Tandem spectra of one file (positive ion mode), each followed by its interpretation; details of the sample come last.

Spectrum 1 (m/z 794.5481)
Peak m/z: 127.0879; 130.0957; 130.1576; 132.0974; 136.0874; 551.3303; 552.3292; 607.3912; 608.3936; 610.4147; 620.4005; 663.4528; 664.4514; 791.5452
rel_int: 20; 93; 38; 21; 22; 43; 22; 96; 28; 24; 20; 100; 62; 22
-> Small ions: 130.1576 C8H20N+, 130.0957 C5H12N3O+. Elutes at 12.1 min.

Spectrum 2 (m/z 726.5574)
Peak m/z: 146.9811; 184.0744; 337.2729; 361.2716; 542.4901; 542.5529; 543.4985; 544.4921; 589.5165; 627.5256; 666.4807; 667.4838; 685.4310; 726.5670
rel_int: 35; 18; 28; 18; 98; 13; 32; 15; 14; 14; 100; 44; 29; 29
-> Unassigned. Elutes at 12.3 min.

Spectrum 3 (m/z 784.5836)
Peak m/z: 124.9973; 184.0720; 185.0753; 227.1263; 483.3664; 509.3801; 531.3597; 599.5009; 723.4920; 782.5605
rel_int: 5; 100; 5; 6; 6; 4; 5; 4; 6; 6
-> Ion C44H83NO8P+, likely [M+H]+ of C44H82NO8P; structure open. Class: Glycerophospholipids. Elutes at 11.0 min.
Peaks:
227.1263 C12H19O4+
599.5009 C39H67O4+ (C5H16NO4P lost)

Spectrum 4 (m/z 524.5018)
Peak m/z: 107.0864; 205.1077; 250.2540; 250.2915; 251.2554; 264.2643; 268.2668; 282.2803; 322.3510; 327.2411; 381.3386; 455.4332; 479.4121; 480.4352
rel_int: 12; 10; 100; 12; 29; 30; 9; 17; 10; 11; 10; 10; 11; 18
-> Tentatively the lipid Cer 33:1;O2 (C33H65NO3, [M+H]+). Elutes at 11.0 min.
Peaks:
107.0864 C8H11+
250.2540 C17H32N+
282.2803 C18H36NO+

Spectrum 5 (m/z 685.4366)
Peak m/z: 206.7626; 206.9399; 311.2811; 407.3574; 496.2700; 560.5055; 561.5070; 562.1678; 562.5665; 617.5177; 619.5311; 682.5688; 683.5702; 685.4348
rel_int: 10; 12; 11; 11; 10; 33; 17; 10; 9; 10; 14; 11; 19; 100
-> Ion formula C42H63NaO4P+; adduct and structure open. Another ion of the same compound would help confirm this. Elutes at 11.9 min.

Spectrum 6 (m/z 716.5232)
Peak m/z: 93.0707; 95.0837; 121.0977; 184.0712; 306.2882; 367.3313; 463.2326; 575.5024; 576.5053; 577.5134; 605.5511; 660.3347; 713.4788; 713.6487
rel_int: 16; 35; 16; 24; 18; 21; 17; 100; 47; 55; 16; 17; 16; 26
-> Ion formula C39H75NO8P+; adduct and structure open. Elutes at 10.3 min.

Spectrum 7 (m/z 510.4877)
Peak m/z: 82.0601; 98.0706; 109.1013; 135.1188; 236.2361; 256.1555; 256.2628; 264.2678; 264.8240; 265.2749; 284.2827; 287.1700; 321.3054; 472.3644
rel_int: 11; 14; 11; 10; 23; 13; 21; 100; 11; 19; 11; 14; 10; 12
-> Likely the lipid Cer 32:1;O2 (C32H63NO3, [M+H]+). Elutes at 10.5 min.
Peaks:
109.1013 C8H13+
236.2361 C16H30N+
256.2628 C16H34NO+
264.2678 C18H34N+

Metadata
Study organism: Homo sapiens
Acquired on: maXis
Preparation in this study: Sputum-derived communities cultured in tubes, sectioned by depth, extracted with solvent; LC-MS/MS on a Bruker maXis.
Sample: treatment: tobramycin; material: sputum culture section
Dataset: 3D WinCF Tubes
Tags: cystic fibrosis
Repository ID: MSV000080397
